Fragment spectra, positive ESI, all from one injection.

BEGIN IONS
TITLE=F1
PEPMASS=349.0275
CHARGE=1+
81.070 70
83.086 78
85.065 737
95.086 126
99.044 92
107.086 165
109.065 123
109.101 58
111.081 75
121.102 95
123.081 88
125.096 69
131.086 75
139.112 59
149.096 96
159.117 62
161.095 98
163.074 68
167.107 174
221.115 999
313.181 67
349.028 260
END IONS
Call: Small ions: 139.112 C9H15O+, 131.086 C10H11+, 125.096 C8H13O+, 123.081 C8H11O+, 121.102 C9H13+, 111.081 C7H11O+, 109.101 C8H13+, 109.065 C7H9O+, 107.086 C8H11+, 99.044 C5H7O2+, 95.086 C7H11+, 85.065 C5H9O+, 83.086 C6H11+, 81.070 C6H9+. Formula: undetermined. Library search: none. Observed at 558 s.

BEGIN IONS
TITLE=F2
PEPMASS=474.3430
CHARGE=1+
83.086 272 C6H11+
89.060 858
93.070 124 C7H9+
121.065 735 C8H9O+
133.065 162 C9H9O+
133.086 555
149.024 899 C8H5O3+
150.027 402
163.075 127 C10H11O2+
165.091 505 C10H13O2+
177.112 122
193.050 559 C10H9O4+
194.053 535
209.117 209 C12H17O3+
281.103 235
282.105 291
289.216 190
315.181 798 C16H27O6+ (C9H21NO lost)
342.069 189
386.095 485
430.122 999
457.315 206 C25H45O7+ (NH3 lost)
END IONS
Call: C25H48NO7+; most likely C25H44O7 as [M+NH4]+. No structure assigned. This scan alone may not settle the call. Confidence 0.76. Observed at 559 s.

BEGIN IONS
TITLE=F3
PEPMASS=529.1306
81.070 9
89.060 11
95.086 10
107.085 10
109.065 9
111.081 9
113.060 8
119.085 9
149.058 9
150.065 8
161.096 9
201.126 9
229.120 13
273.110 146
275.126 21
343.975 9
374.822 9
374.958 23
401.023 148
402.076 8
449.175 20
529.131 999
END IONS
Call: Precursor loses SO3 to 449.175. Small ions: 119.085 C9H11+, 113.060 C6H9O2+, 111.081 C7H11O+, 109.065 C7H9O+, 107.085 C8H11+, 95.086 C7H11+, 89.060 C4H9O2+, 81.070 C6H9+. Formula: undetermined. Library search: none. Observed at 574 s.

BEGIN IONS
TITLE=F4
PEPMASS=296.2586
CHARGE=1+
81.070 540 C6H9+
83.086 234 C6H11+
85.065 398 C5H9O+
91.054 448 C7H7+
93.070 303 C7H9+
95.086 555 C7H11+
107.086 420 C8H11+ (C10H23NO2 lost)
109.101 449 C8H13+ (C10H21NO2 lost)
121.101 403 C9H13+ (C9H21NO2 lost)
123.117 172 C9H15+ (C9H19NO2 lost)
131.086 585 C10H11+ (C8H23NO2 lost)
132.089 419
133.101 172 C10H13+ (C8H21NO2 lost)
135.117 447 C10H15+ (C8H19NO2 lost)
153.127 373 C10H17O+ (C8H17NO lost)
233.227 245 C17H29+ (CH5NO2 lost)
234.136 155
243.211 195 C18H27+ (2 H2O + NH3 lost)
261.185 178
261.222 378 C18H29O+ (H2O + NH3 lost)
264.102 810
279.232 999 C18H31O2+ (NH3 lost)
END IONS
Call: Probably FA 18:3, C18H30O2, as [M+NH4]+. Confidence 0.80. Observed at 576 s.

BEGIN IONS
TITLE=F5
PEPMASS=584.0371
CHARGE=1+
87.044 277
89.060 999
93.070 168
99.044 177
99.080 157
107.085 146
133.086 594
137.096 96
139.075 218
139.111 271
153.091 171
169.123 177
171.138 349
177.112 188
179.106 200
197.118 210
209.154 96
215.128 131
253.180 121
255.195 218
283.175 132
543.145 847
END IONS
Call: Small ions: 171.138 C10H19O2+, 169.123 C10H17O2+, 153.091 C9H13O2+, 137.096 C9H13O+, 133.086 C6H13O3+, 107.085 C8H11+, 99.080 C6H11O+, 99.044 C5H7O2+, 93.070 C7H9+, 89.060 C4H9O2+, 87.044 C4H7O2+. Often a marker: 133.086 (polyethylene glycol unit), 89.060 (polyethylene glycol unit); isomers are possible. Formula: undetermined. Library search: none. Observed at 580 s.

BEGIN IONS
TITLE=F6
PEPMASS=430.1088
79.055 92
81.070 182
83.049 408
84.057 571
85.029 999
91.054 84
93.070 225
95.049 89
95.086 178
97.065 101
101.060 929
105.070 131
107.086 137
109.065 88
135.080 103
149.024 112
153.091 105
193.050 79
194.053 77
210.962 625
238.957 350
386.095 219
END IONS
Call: Small ions: 135.080 C9H11O+, 109.065 C7H9O+, 107.086 C8H11+, 105.070 C8H9+, 101.060 C5H9O2+, 97.065 C6H9O+, 95.086 C7H11+, 95.049 C6H7O+, 93.070 C7H9+, 91.054 C7H7+, 85.029 C4H5O2+, 83.049 C5H7O+, 81.070 C6H9+, 79.055 C6H7+. Ranked ion formulas (unconfirmed): C12H26NNaO12P+ (100% of fragment height). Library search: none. Observed at 582 s.

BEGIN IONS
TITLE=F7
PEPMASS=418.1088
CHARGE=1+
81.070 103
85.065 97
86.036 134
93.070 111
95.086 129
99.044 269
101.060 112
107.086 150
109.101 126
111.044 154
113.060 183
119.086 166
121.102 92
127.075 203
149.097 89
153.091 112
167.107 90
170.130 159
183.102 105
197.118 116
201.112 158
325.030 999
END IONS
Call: Small ions: 167.107 C10H15O2+, 127.075 C7H11O2+, 121.102 C9H13+, 119.086 C9H11+, 113.060 C6H9O2+, 111.044 C6H7O2+, 109.101 C8H13+, 107.086 C8H11+, 101.060 C5H9O2+, 99.044 C5H7O2+, 95.086 C7H11+, 93.070 C7H9+, 85.065 C5H9O+, 81.070 C6H9+. Ranked ion formulas (unconfirmed): C15H20N3O11+ (100% of fragment height). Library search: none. Observed at 585 s.

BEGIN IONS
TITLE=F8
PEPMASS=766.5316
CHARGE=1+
87.044 366 C4H7O2+
89.060 999 C4H9O2+
121.065 63 C8H9O+
131.070 147 C6H11O3+
133.086 560 C6H13O3+
135.081 48 C9H11O+
177.111 124 C8H17O4+
392.072 53
END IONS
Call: Tentatively CCCCCCCCCc1ccc(OCCOCCOCCOCCOCCOCCOCCOCCOCCOCCOCCOCCO)cc1 (C39H72O13, [M+NH4]+). Confidence 0.53. Observed at 622 s.
Possible structures for C39H72O13 [M+NH4]+ (probability): CCCCCCCCCc1ccc(OCCOCCOCCOCCOCCOCCOCCOCCOCCOCCOCCOCCO)cc1: 0.53; other: 0.47

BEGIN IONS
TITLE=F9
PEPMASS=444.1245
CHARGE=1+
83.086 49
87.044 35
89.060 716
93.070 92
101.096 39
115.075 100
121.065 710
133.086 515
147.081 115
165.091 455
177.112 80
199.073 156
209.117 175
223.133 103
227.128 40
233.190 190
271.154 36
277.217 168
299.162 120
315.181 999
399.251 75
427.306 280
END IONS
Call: Small ions: 133.086 C6H13O3+, 121.065 C8H9O+, 115.075 C6H11O2+, 93.070 C7H9+, 89.060 C4H9O2+. Often a marker: 133.086 (polyethylene glycol unit), 89.060 (polyethylene glycol unit); isomers are possible. Formula: undetermined. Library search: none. Observed at 629 s.

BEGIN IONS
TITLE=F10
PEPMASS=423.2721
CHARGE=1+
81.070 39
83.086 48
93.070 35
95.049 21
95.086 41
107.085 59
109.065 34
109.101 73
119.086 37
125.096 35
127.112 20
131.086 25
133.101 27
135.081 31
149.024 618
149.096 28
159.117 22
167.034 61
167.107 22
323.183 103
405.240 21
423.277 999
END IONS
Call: Small ions: 135.081 C9H11O+, 125.096 C8H13O+, 119.086 C9H11+, 109.101 C8H13+, 109.065 C7H9O+, 107.085 C8H11+, 95.086 C7H11+, 93.070 C7H9+, 83.086 C6H11+, 81.070 C6H9+. Ranked ion formulas (unconfirmed): C22H40NaO6+ (97% of fragment height). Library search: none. Observed at 630 s.

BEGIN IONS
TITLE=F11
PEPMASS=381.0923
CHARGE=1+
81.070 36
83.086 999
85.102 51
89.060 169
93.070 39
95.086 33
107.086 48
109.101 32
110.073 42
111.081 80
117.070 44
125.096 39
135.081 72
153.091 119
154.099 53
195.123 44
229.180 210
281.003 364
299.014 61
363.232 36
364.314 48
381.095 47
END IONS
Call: Ranked ion formulas (unconfirmed): C18H22O5PS+ (86% of fragment height); C16H17N2O9+ (82% of fragment height). Top candidate: [M+H]+ of C18H21O5PS. Assuming C18H22O5PS+: peaks explained: 299.014 C12H12O5PS+, 281.003 C12H10O4PS+, 153.091 C9H13O2+, 135.081 C9H11O+, 117.070 C9H9+, 111.081 C7H11O+, 107.086 C8H11+, 85.102 C6H13+, 83.086 C6H11+. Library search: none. Observed at 650 s.

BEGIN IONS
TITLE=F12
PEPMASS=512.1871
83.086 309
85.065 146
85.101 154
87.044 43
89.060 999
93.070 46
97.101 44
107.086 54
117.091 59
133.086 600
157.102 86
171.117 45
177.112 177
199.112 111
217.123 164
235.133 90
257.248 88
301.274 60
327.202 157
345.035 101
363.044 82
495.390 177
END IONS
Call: Small ions: 157.102 C12H13+, 133.086 C6H13O3+, 117.091 C6H13O2+, 107.086 C8H11+, 89.060 C4H9O2+, 85.101 C6H13+, 85.065 C5H9O+, 83.086 C6H11+. Often a marker: 133.086 (polyethylene glycol unit), 89.060 (polyethylene glycol unit); isomers are possible. Formula: undetermined. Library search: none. Observed at 658 s.

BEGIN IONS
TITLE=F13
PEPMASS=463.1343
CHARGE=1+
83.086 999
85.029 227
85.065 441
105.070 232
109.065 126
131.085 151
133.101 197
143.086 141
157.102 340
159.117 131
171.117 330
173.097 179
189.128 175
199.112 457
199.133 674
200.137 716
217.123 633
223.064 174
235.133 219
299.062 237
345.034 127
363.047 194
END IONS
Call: Small ions: 171.117 C13H15+, 159.117 C12H15+, 157.102 C12H13+, 143.086 C11H11+, 133.101 C10H13+, 131.085 C10H11+, 109.065 C7H9O+, 105.070 C8H9+, 85.065 C5H9O+, 85.029 C4H5O2+, 83.086 C6H11+. Formula: undetermined. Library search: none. Observed at 661 s.

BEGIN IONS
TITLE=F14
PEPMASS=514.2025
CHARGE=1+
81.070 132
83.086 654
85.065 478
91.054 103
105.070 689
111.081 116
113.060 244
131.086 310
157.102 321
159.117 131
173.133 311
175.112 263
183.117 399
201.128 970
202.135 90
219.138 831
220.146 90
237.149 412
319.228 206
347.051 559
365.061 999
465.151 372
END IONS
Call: Small ions: 173.133 C13H17+, 159.117 C12H15+, 157.102 C12H13+, 131.086 C10H11+, 113.060 C6H9O2+, 111.081 C7H11O+, 105.070 C8H9+, 91.054 C7H7+, 85.065 C5H9O+, 83.086 C6H11+, 81.070 C6H9+. Formula: undetermined. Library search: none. Observed at 668 s.

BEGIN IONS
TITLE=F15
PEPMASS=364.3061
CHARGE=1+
81.070 88 C6H9+
85.101 59 C6H13+
87.044 73 C4H7O2+
89.060 117
95.086 114 C7H11+
103.076 98 C5H11O2+
107.070 54 C4H11O3+
109.101 67 C8H13+
114.091 43
117.055 999 C5H9O3+
119.085 45 C9H11+
123.117 67 C9H15+
151.097 60 C6H15O4+
151.111 50
161.133 48 C12H17+
179.091 185 C7H15O5+ (C12H27N lost)
191.163 60
230.751 44
263.236 60 C18H31O+ (CH11NO4 lost)
280.262 98
305.260 112
347.279 78 C19H39O5+ (NH3 lost)
END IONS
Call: Tentatively methyl 2-[2-(2-dodecoxyethoxy)ethoxy]acetate, CCCCCCCCCCCCOCCOCCOCC(=O)OC or a related isomer (C19H38O5, [M+NH4]+). Confidence 0.50. Observed at 677 s.
Possible structures for C19H38O5 [M+NH4]+ (probability): methyl 2-[2-(2-dodecoxyethoxy)ethoxy]acetate, CCCCCCCCCCCCOCCOCCOCC(=O)OC: 0.50; other: 0.50

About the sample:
Source given for the study: environmental samples
MS platform: Q Exactive
Sample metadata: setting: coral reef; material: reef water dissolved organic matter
Project: Moorea2021 Diel PearlJam Recharge
